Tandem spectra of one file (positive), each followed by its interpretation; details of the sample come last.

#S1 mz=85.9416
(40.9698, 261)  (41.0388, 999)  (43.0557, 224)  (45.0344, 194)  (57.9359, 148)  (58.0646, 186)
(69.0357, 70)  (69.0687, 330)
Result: Unassigned.

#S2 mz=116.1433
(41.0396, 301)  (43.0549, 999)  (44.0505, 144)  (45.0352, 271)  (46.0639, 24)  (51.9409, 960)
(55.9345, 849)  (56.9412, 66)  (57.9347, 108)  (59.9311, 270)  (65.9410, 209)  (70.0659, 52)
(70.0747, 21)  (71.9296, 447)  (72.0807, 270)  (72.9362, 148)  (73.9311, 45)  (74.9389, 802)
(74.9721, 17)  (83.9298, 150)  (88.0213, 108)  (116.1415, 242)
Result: Ion C7H18N+, likely [M+H]+ of C7H17N; structure open. Much of the strong signal is not assigned to this ion.

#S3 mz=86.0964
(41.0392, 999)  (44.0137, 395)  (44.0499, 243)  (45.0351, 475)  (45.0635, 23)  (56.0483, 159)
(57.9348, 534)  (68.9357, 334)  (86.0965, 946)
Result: Ion C5H12N+, likely [M+H]+ of C5H11N; structure open.

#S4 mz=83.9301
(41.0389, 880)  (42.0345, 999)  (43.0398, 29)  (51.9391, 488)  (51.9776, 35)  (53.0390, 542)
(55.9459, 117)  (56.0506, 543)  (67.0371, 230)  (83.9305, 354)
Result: No confident match or formula.

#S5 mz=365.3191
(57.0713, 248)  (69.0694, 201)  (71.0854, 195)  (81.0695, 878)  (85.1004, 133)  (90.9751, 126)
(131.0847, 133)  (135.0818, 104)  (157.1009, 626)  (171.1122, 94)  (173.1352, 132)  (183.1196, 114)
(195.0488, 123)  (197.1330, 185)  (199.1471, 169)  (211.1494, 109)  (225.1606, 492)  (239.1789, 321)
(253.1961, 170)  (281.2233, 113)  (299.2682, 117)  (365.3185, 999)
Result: Best ion formula, uncertain: C27H41+. Estimated probability 0.66.
Candidates, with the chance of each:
  0.31 alfacalcidol, C=C1C(=CC=C2CCCC3(C)C2CCC3C(C)CCCC(C)C)CC(O)CC1O as [M+H-2H2O]+
  0.08 CC(C)CCCC(C)C1CCC2C3=CC=C4C=CC=CC4(C)C3CCC21C as [M+H]+
  0.61 none of these
Fragment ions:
  m/z 365.3185 C27H41+ (precursor)
  m/z 253.1961 C19H25+ loss of C8H16
  m/z 239.1789 C18H23+ loss of C9H18
  m/z 211.1494 C16H19+ loss of C11H22
  m/z 199.1471 C15H19+ loss of C12H22
  m/z 197.1330 C15H17+ loss of C12H24
  m/z 157.1009 C12H13+
  m/z 131.0847 C10H11+
  m/z 85.1004 C6H13+
  m/z 81.0695 C6H9+
  m/z 71.0854 C5H11+
  m/z 69.0694 C5H9+

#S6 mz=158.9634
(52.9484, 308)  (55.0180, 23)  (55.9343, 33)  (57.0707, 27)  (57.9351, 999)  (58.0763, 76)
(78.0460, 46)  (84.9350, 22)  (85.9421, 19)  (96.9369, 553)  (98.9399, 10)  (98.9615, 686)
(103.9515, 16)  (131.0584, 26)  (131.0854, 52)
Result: Likely inorganic or metal-containing ion. Estimated probability 0.80.

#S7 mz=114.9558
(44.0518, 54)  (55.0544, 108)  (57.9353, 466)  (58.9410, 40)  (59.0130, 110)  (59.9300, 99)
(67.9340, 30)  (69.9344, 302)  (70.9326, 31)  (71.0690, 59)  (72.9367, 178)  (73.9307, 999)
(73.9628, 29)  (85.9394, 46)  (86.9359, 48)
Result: Likely inorganic or metal-containing ion. Estimated probability 0.80.

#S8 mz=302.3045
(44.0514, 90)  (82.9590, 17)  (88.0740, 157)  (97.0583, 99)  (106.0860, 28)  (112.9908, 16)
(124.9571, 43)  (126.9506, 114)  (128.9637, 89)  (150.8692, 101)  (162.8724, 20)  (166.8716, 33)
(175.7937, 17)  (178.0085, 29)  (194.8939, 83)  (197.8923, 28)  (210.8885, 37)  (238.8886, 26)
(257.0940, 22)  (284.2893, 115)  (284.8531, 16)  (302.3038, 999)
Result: Ion C18H40NO2+, likely [M+H]+ of C18H39NO2; structure open.

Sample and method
Organism or sample type: Homo sapiens
Instrument: 6545 Q-TOF LC/MS
Dataset: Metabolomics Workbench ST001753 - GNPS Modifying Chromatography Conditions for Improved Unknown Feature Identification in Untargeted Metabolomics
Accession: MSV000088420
